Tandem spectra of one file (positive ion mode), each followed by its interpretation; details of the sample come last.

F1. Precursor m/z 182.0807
strong (>30%): 123.044 [C7H7O2+ (C2H5NO lost)] 136.076 [C8H10NO+ tyrosine immonium] 165.056 182.081 [C9H12NO3+ precursor]
medium (5-30%): 97.968 113.962 119.049 [C8H7O+ (CH5NO2 lost)] 137.078 141.957 142.088 147.043 159.969 166.059
weak (<5%): 87.043 [C4H7O2+ (C5H5NO lost)] 95.047 124.046 137.029 163.039
Annotation?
C9H11NO3, seen as [M+H]+; assigned to Tyrosine, NC(Cc1ccc(O)cc1)C(=O)O. Class: Carboxylic acids and derivatives. A better scan would help confirm this. Confidence 0.90. Eluted at 0.6 min.
Ranked candidates for C9H11NO3 [M+H]+: 0.90 Tyrosine, NC(Cc1ccc(O)cc1)C(=O)O; 0.10 something else

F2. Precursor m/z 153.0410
strong (>30%): 153.041 [C5H5N4O2+ precursor]
medium (5-30%): 110.035 [C4H4N3O+ (HNCO lost)] 136.015
weak (<5%): 87.925 128.988 130.013 133.009 151.058
Best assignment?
Tentatively Oxypurinol, O=c1nc2[nH][nH]cc-2c(=O)[nH]1 (C5H4N4O2, [M+H]+). Confidence 0.61. Eluted at 0.5 min.
Ranked candidates for C5H4N4O2 [M+H]+: 0.61 Oxypurinol, O=c1nc2[nH][nH]cc-2c(=O)[nH]1; 0.39 something else

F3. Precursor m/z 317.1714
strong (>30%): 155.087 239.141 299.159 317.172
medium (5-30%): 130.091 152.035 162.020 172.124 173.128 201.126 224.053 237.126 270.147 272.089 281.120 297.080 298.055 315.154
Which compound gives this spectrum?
Unknown. Eluted at 1.9 min.

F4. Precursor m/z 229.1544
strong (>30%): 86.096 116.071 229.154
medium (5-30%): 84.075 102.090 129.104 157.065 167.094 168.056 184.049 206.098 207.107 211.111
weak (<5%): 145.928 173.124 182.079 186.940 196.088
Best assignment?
Likely formula C11H20N2O3 ([M+H]+, ion C11H21N2O3+). Eluted at 2.3 min.

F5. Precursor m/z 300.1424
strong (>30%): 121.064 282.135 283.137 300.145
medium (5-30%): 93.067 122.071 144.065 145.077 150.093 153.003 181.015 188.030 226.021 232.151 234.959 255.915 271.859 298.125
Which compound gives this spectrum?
Ion formula C12H23NNaO6+; adduct and structure open. Another ion of the same compound would help confirm this. Eluted at 0.7 min.

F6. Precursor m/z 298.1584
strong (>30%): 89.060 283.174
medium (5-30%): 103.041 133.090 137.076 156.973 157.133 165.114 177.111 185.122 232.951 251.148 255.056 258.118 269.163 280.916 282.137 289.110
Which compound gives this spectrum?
Small ions: 89.060 C4H9O2+. Often a marker: 89.060 (polyethylene glycol unit); isomers are possible. Eluted at 2.5 min.

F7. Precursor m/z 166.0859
strong (>30%): 120.080 [C8H10N+ (CH2O2 lost)] 166.086 [C9H12NO2+ precursor]
medium (5-30%): 80.994 84.959 97.072 107.052 121.073 124.064 125.988 131.042 139.085 140.031 149.057 162.007 164.057
weak (<5%): 84.082
Annotation?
Likely formula C9H11NO2 ([M+H]+, ion C9H12NO2+). A better scan would help confirm this. Confidence 0.86. Eluted at 1.0 min.
Ranked candidates: 0.11 Cinnamic acid, O=C(O)C=Cc1ccccc1 as [M+NH4]+; 0.04 Phenylalanine, NC(Cc1ccccc1)C(=O)O as [M+H]+; 0.85 something else

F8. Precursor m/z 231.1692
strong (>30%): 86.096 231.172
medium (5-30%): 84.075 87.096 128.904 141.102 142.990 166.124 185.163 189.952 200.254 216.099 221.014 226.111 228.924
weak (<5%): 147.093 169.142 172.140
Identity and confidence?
Small ions: 86.096 C5H12N+. Often a marker: 86.096 (leucine or isoleucine immonium); isomers are possible. Candidate ion formulas, none certain: C11H23N2O3+, score 0.16. Eluted at 2.1 min.

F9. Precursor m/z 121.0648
strong (>30%): 121.064 [C8H9O+ precursor]
medium (5-30%): 91.054 [C7H7+ (CH2O lost)] 95.048 [C6H7O+ (C2H2 lost)] 103.055 [C8H7+ (H2O lost)] 105.046
weak (<5%): 81.034 [C5H5O+ (C3H4 lost)] 93.070 [C7H9+ (CO lost)]
What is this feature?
Ion formula C8H9O+; adduct and structure open. Confidence 1.00. Eluted at 0.5 min.

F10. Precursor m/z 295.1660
strong (>30%): 295.165 [C15H23N2O4+ precursor]
medium (5-30%): 132.068 [C8H8N2+•] 133.074 195.113 [C10H15N2O2+] 196.120 [C10H16N2O2+•]
weak (<5%): 86.095 [C5H12N+] 97.079 121.074 136.073 137.067 145.051 167.024 178.087 203.069 [C12H11O3+ (C3H12N2O lost)] 236.142 253.094 259.039 267.061
What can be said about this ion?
Best ion formula, uncertain: C15H23N2O4+. A better scan would help confirm this. Confidence 0.82. Eluted at 2.5 min.

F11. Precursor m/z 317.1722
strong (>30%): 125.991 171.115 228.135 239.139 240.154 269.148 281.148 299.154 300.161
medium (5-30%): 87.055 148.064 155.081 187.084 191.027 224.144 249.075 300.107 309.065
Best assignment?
Neutral losses: C6H10O4 to 171.115. Small ions: 87.055 C3H7N2O+. Eluted at 1.9 min.

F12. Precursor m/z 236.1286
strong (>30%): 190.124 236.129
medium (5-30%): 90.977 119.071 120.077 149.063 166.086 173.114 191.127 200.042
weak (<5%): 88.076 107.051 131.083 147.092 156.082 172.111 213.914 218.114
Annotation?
Ion formula C13H18NO3+; adduct and structure open. A better scan would help confirm this. Eluted at 2.2 min.

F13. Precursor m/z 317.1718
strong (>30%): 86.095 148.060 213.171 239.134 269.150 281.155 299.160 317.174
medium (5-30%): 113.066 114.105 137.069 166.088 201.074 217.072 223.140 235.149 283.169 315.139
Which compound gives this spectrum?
Neutral losses: H2O to 299.160. Eluted at 2.0 min.

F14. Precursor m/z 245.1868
strong (>30%): 86.095 [C5H12N+]
medium (5-30%): 132.102 [C6H14NO2+] 193.141 226.956 227.177
weak (<5%): 87.102 124.091 127.040 [C6H7O3+] 185.044 196.075 199.177 202.876 217.036 221.057 226.155 229.128
Best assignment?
[M+H]+ of C12H24N2O3; a weak lead is Leucylleucine, CC(C)CC(N)C(=O)NC(CC(C)C)C(=O)O or something close to it. Class: Carboxylic acids and derivatives. A better scan would help confirm this. Confidence 0.52. Eluted at 2.5 min.
Ranked candidates for C12H24N2O3 [M+H]+: 0.24 Leucylleucine, CC(C)CC(N)C(=O)NC(CC(C)C)C(=O)O; 0.06 H-Leu-Ile-OH, CCC(C)C(NC(=O)C(N)CC(C)C)C(=O)O; 0.05 2-[[(2S)-2-amino-4-methylpentanoyl]amino]hexanoic acid, CCCCC(NC(=O)C(N)CC(C)C)C(=O)O; 0.03 H-Ile-Leu-OH, CCC(C)C(N)C(=O)NC(CC(C)C)C(=O)O; 0.62 something else

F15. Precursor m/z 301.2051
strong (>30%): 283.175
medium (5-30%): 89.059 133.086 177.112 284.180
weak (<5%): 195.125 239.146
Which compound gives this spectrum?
Small ions: 89.059 C4H9O2+. Often a marker: 89.059 (polyethylene glycol unit); isomers are possible. Eluted at 2.5 min.

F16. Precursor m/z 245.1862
strong (>30%): 86.096 [C5H12N+] 245.187 [C12H25N2O3+ precursor]
medium (5-30%): 87.097 129.102 [C6H13N2O+] 132.103 199.180 [C11H23N2O+ (CH2O2 lost)]
weak (<5%): 84.077 138.069 183.185 185.038 187.068 208.135 211.133 221.066
What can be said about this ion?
Likely formula C12H24N2O3 ([M+H]+, ion C12H25N2O3+). A better scan would help confirm this. Confidence 0.84. Eluted at 2.5 min.
Ranked candidates for C12H24N2O3 [M+H]+: 0.24 Leucylleucine, CC(C)CC(N)C(=O)NC(CC(C)C)C(=O)O; 0.07 H-Leu-Ile-OH, CCC(C)C(NC(=O)C(N)CC(C)C)C(=O)O; 0.06 2-[[(2S)-2-amino-4-methylpentanoyl]amino]hexanoic acid, CCCCC(NC(=O)C(N)CC(C)C)C(=O)O; 0.03 H-Ile-Leu-OH, CCC(C)C(N)C(=O)NC(CC(C)C)C(=O)O; 0.60 something else

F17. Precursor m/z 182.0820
strong (>30%): 136.076 [C8H10NO+ tyrosine immonium] 159.968 165.054 [C9H9O3+ (NH3 lost)] 182.079 [C9H12NO3+ precursor]
medium (5-30%): 77.036 91.053 [C7H7+ benzyl/tropylium] 97.967 113.957 119.046 119.068 123.042 137.076 141.962 147.045 150.021 158.973 158.987 166.033
Identity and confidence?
[M+H]+ of C9H11NO3, probably Tyrosine, NC(Cc1ccc(O)cc1)C(=O)O. Class: Carboxylic acids and derivatives. A better scan would help confirm this. Confidence 0.76. Eluted at 0.5 min.
Ranked candidates for C9H11NO3 [M+H]+: 0.76 Tyrosine, NC(Cc1ccc(O)cc1)C(=O)O; 0.24 something else

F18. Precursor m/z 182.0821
strong (>30%): 136.076 [C8H10NO+ tyrosine immonium] 165.055 [C9H9O3+ (NH3 lost)] 182.080 [C9H12NO3+ precursor]
medium (5-30%): 119.049 [C8H7O+ (CH5NO2 lost)] 123.044 [C7H7O2+ (C2H5NO lost)] 129.980 141.956 147.049 159.970
weak (<5%): 97.969 102.952 113.964 114.951 117.945 120.052 121.868 137.074 166.056
Best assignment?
[M+H]+ of C9H11NO3, probably Tyrosine, NC(Cc1ccc(O)cc1)C(=O)O. A better scan would help confirm this. Confidence 0.70. Eluted at 0.6 min.
Ranked candidates for C9H11NO3 [M+H]+: 0.70 Tyrosine, NC(Cc1ccc(O)cc1)C(=O)O; 0.30 something else

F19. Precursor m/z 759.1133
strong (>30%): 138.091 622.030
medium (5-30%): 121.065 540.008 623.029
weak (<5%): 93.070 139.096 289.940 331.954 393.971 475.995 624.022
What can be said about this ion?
Small ions: 138.091 C8H12NO+, 121.065 C8H9O+. Eluted at 0.6 min.

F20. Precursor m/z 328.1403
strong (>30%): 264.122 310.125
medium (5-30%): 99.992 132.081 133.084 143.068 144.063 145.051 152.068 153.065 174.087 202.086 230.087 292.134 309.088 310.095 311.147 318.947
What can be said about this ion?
Best ion formula, uncertain: C16H18N5O3+. Eluted at 1.4 min.

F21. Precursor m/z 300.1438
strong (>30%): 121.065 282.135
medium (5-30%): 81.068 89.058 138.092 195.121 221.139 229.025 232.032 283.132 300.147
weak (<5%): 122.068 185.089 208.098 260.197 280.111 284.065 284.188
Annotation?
Best ion formula, uncertain: C12H23NNaO6+. Another ion of the same compound would help confirm this. Eluted at 0.7 min.

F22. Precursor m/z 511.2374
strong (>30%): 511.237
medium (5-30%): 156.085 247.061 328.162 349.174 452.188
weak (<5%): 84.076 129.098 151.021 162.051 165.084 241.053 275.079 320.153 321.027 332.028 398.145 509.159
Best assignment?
Best ion formula, uncertain: C20H40NaO13+. Another ion of the same compound would help confirm this. Eluted at 2.5 min.

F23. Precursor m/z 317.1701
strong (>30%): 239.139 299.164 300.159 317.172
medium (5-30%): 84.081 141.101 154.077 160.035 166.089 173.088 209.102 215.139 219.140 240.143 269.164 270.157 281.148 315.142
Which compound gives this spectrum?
Neutral losses: 2 H2O to 281.148. Small ions: 84.081 C5H10N+. Often a marker: 84.081 (lysine or pipecolate immonium); isomers are possible. Eluted at 2.0 min.

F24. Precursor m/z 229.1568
strong (>30%): 86.095 [C5H12N+] 116.070 [C5H10NO2+] 229.154 [C11H21N2O3+ precursor]
medium (5-30%): 117.073
weak (<5%): 129.090 160.100 163.939 165.054 170.056 172.921 181.106 181.959 188.925 191.911 203.026 205.932 211.114 213.194
What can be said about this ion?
Likely formula C11H20N2O3 ([M+H]+, ion C11H21N2O3+). Confidence 0.84. Eluted at 2.3 min.
Ranked candidates for C11H20N2O3 [M+H]+: 0.12 H-Ile-Pro-OH, CCC(C)C(N)C(=O)N1CCCC1C(=O)O; 0.06 Leucylproline, CC(C)CC(N)C(=O)N1CCCC1C(=O)O; 0.82 something else

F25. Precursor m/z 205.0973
strong (>30%): 188.071 [C11H10NO2+ (NH3 lost)]
medium (5-30%): 118.066 [C8H8N+ from *c1c[nH]c2ccccc12] 132.079 146.059 159.090 170.064 189.070 205.097 [C11H13N2O2+ precursor]
weak (<5%): 84.081 98.061 115.051 117.067 142.066 143.071 147.063 152.987 182.123 184.965
Identity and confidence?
[M+H]+ of C11H12N2O2, probably Tryptophan, NC(Cc1c[nH]c2ccccc12)C(=O)O. Class: Indoles and derivatives. A better scan would help confirm this. Confidence 0.84. Eluted at 2.1 min.
Ranked candidates for C11H12N2O2 [M+H]+: 0.84 Tryptophan, NC(Cc1c[nH]c2ccccc12)C(=O)O; 0.16 something else

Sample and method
Organism or sample type: Homo sapiens
Mass spectrometer: maXis impact HD
Preparation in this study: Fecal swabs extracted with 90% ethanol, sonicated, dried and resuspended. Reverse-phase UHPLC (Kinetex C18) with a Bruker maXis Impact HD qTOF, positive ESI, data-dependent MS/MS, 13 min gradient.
Material: stool (fecal swab)
Method: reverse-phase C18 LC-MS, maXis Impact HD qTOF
Extract: 90% ethanol-water
Project: American Gut Phase 1 - Metabolomics
